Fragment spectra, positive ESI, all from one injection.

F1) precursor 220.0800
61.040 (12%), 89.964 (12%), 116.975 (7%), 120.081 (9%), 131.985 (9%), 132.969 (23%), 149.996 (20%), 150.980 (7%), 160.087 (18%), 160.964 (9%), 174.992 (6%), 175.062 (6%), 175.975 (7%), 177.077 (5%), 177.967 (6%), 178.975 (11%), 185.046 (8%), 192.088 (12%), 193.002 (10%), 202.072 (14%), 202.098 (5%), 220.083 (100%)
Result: By mass alone: 120.081 C8H10N+. Often a marker: 120.081 (phenylalanine immonium); isomers are possible. It comes off at 1.8 min.

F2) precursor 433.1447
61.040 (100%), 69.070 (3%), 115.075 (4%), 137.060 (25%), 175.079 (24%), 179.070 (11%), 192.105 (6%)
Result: Formula candidates: C18H29N2O6S2+ 0.19. It comes off at 1.8 min.

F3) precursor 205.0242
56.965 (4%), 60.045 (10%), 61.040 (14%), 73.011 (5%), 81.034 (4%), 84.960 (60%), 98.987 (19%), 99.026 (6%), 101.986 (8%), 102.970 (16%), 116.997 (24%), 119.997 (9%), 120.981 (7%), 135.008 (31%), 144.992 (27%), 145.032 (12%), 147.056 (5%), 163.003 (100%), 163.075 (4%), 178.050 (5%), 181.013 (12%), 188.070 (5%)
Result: Reads as calcium adduct ion (CaC3H9N4O4+). It comes off at 1.8 min.

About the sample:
Organism: Homo sapiens
Mass spectrometer: Q Exactive
Preparation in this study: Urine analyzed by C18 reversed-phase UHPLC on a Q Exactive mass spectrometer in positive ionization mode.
Clinical group: healthy
Material: urine
Method: C18 RP-UHPLC positive mode, Q Exactive
Data set: SEED Grants - - Urine
